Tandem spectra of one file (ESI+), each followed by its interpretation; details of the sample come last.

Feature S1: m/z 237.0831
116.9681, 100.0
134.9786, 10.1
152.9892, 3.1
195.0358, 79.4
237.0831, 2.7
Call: Probably not a sample metabolite as such: calcium adduct ion, CaC8H21O3S+. (p = 0.93). RT = 36.6 min

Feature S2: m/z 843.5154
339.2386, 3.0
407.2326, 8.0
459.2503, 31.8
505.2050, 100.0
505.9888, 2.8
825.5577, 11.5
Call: Best ion formula, uncertain: C46H77NaO10P+. This scan alone may not settle the call. RT = 36.7 min

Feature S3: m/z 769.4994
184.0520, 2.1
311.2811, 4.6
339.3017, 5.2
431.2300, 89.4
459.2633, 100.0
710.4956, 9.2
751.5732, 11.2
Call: Best ion formula, uncertain: C40H75NaO10P+. This scan alone may not settle the call. RT = 36.7 min

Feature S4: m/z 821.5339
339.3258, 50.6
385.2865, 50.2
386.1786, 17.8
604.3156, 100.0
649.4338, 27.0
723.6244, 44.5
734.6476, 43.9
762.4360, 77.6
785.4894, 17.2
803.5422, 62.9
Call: Best ion formula, uncertain: C46H78O10P+. This scan alone may not settle the call. RT = 36.8 min

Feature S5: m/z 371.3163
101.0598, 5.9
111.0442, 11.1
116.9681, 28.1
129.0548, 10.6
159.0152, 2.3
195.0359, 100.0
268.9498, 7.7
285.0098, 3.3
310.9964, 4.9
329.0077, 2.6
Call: Composition C22H43O4+; not identified further. Much of the strong signal is not assigned to this ion. RT = 36.8 min

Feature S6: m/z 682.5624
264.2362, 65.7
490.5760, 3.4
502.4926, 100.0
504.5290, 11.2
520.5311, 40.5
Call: Composition C40H76NO7+; not identified further. This scan alone may not settle the call. RT = 36.9 min

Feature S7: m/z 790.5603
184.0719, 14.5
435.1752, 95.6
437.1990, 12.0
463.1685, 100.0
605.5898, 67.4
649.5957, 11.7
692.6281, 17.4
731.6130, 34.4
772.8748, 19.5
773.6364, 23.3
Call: Best ion formula, uncertain: C42H81NO10P+. RT = 37.2 min

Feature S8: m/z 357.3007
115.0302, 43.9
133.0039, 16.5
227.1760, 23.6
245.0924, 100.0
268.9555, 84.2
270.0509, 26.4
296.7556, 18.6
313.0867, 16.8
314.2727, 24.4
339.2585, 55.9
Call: Best ion formula, uncertain: C21H41O4+. This scan alone may not settle the call. Much of the strong signal is not assigned to this ion. RT = 37.2 min

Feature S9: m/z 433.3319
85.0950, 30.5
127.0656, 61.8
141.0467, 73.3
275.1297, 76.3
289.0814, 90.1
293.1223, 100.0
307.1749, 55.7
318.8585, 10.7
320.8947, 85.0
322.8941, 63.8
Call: Best ion formula, uncertain: C27H45O4+. This scan alone may not settle the call. Much of the strong signal is not assigned to this ion. RT = 37.3 min

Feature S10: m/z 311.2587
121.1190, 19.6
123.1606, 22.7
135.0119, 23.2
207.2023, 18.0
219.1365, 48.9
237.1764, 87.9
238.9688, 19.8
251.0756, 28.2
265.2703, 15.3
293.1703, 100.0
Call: Composition C19H35O3+; not identified further. This scan alone may not settle the call. Much of the strong signal is not assigned to this ion. RT = 37.4 min

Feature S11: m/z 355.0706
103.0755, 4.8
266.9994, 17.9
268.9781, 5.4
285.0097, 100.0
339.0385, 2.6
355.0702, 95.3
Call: Reads as siloxane background ion. (p = 0.95). RT = 37.4 min

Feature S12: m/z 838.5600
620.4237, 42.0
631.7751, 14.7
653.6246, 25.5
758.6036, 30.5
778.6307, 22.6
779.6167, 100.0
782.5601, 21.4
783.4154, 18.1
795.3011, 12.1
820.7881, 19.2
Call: Best ion formula, uncertain: C46H81NO10P+. Much of the strong signal is not assigned to this ion. RT = 37.4 min

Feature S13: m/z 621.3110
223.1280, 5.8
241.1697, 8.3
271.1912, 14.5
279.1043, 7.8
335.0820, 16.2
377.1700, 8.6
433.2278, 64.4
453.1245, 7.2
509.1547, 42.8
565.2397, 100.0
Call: Composition C33H51O7P2+; not identified further. This scan alone may not settle the call. RT = 37.4 min

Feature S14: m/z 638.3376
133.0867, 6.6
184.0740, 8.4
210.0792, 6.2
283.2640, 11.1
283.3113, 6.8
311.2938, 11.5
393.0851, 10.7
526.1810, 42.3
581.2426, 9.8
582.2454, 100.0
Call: Best ion formula, uncertain: C33H54NO7P2+. Another ion of the same compound would help confirm this. Much of the strong signal is not assigned to this ion. RT = 37.4 min

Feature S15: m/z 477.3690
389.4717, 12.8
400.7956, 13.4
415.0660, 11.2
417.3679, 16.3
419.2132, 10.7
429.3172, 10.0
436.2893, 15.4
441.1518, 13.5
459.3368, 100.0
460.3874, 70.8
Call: Best ion formula, uncertain: C28H49N2O4+. This scan alone may not settle the call. RT = 37.5 min

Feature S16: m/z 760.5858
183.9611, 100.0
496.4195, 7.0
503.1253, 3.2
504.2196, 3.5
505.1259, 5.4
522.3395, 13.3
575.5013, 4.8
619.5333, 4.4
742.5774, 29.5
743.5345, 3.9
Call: Composition C42H83NO8P+; not identified further. Much of the strong signal is not assigned to this ion. RT = 37.5 min

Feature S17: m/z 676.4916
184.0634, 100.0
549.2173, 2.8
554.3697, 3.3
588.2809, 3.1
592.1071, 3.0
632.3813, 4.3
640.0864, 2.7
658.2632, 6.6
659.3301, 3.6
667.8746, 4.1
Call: Best ion formula, uncertain: C36H71NO8P+. This scan alone may not settle the call. RT = 37.6 min

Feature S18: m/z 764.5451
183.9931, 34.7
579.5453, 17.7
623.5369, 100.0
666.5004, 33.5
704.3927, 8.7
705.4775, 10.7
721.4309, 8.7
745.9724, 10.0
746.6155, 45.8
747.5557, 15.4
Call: Best ion formula, uncertain: C40H79NO10P+. This scan alone may not settle the call. (p = 0.76). RT = 37.6 min.
Peak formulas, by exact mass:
m/z 623.5369 C35H76O6P+ (C5H3NO4 lost)
m/z 666.5004 C39H71O6P+•

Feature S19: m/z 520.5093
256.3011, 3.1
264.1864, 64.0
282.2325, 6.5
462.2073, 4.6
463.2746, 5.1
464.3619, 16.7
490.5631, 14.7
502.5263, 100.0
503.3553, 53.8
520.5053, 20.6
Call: Composition C34H66NO2+; not identified further. This scan alone may not settle the call. Much of the strong signal is not assigned to this ion. RT = 37.6 min

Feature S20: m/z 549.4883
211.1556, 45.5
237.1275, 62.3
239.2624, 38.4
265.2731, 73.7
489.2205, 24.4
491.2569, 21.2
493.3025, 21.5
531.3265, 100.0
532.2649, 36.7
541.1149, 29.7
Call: Composition C35H65O4+; not identified further. This scan alone may not settle the call. RT = 37.7 min

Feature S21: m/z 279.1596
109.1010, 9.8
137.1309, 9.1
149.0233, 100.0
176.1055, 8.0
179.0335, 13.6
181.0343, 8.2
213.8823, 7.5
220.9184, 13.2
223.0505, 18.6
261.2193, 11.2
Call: Likely formula C16H22O4 ([M+H]+, ion C16H23O4+). Likely class: Benzene and substituted derivatives. (p = 0.83). RT = 37.7 min.
Peak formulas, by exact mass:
m/z 109.1010 C8H13+ (C8H10O4 lost)
m/z 149.0233 C8H5O3+ (C8H18O lost)
m/z 179.0335 C9H7O4+ (C7H16 lost)
Candidates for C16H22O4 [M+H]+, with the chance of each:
Dibutyl phthalate, CCCCOC(=O)c1ccccc1C(=O)OCCCC: 0.10
not listed: 0.90

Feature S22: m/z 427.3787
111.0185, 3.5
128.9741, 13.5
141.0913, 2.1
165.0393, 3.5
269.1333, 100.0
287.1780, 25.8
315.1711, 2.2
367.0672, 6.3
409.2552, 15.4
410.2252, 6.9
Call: Composition C26H51O4+; not identified further. This scan alone may not settle the call. Much of the strong signal is not assigned to this ion. RT = 37.8 min

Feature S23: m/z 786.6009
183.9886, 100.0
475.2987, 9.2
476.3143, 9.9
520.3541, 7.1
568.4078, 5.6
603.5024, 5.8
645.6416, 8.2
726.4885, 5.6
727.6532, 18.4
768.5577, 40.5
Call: Best ion formula, uncertain: C44H85NO8P+. RT = 37.8 min

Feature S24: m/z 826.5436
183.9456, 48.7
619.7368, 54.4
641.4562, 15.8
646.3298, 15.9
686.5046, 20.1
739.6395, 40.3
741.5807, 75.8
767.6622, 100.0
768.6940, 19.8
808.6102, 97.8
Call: Best ion formula, uncertain: C41H81NO13P+. Another ion of the same compound would help confirm this. Much of the strong signal is not assigned to this ion. RT = 37.8 min

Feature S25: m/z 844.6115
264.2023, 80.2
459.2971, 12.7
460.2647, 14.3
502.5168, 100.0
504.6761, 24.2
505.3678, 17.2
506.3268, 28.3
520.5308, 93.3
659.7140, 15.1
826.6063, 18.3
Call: Composition C46H86NO12+; not identified further. This scan alone may not settle the call. RT = 37.8 min

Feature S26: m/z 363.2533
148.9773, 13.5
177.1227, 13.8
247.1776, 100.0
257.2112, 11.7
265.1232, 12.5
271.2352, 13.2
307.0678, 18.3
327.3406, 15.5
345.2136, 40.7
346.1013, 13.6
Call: Composition C22H35O4+; not identified further. This scan alone may not settle the call. Much of the strong signal is not assigned to this ion. RT = 37.9 min

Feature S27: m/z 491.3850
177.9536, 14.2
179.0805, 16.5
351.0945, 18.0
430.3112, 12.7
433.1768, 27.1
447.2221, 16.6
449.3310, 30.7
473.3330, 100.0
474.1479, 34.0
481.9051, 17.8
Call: Best ion formula, uncertain: C29H51N2O4+. This scan alone may not settle the call. Much of the strong signal is not assigned to this ion. RT = 38.0 min

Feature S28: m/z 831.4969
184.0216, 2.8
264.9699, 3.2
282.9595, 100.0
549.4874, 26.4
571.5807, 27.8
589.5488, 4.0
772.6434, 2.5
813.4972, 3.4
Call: Composition C41H77NaO13P+; not identified further. This scan alone may not settle the call. RT = 38.0 min

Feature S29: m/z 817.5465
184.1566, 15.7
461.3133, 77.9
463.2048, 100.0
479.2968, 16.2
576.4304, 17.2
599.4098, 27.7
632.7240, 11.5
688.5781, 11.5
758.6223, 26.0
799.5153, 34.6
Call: Best ion formula, uncertain: C48H73N4O7+. Another ion of the same compound would help confirm this. RT = 38.2 min

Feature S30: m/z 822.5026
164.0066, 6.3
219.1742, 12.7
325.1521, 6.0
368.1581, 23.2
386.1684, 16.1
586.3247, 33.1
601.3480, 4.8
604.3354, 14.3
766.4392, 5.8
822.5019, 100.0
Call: Likely formula C48H69N3O7 ([M+Na]+, ion C48H69N3NaO7+). (p = 0.89). RT = 38.2 min.
Peak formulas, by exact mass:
m/z 164.0066 C4H3N3NaO3+
m/z 219.1742 C15H23O+
m/z 325.1521 C17H22N2NaO3+
m/z 368.1581 C18H23N3NaO4+
m/z 386.1684 C18H25N3NaO5+
m/z 586.3247 C33H45N3NaO5+
m/z 601.3480 C36H50NaO6+
m/z 604.3354 C33H47N3NaO6+
m/z 766.4392 C44H61N3NaO7+ (C4H8 lost)
m/z 822.5019 C48H69N3NaO7+ (precursor)
Candidates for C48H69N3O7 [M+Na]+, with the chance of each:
CC(C)(C)c1cc(Cn2c(=O)n(Cc3cc(C(C)(C)C)c(O)c(C(C)(C)C)c3)c(=O)n(Cc3cc(C(C)(C)C)c(O)c(C(C)(C)CO)c3)c2=O)cc(C(C)(C)C)c1O (in silico): 0.07
CC(C)(C)c1cc(Cn2c(=O)n(Cc3cc(C(C)(C)C)c(O)c(C(C)(C)C)c3)c(=O)n(C(O)c3cc(C(C)(C)C)c(O)c(C(C)(C)C)c3)c2=O)cc(C(C)(C)C)c1O (in silico): 0.04
CC(C)(C)c1cc(Cn2c(=O)n(Cc3cc(C(C)(C)C)c(O)c(C(C)(C)C)c3)c(=O)n(Cc3cc(C(C)(C)C)c(O)c(C(C)(C)C)c3O)c2=O)cc(C(C)(C)C)c1O (in silico): 0.04
not listed: 0.85

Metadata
Source: Homo sapiens
MS platform: LTQ Orbitrap Velos
This injection: extract: MPLEx chloroform/methanol, organic phase (lipids); treatment: mock infection; strain: Calu-3; method: lipidomics LC-MS/MS, positive mode, C18 column, LTQ Orbitrap Velos; material: cultured lung cells, lipid extract; time: 0 h
Project: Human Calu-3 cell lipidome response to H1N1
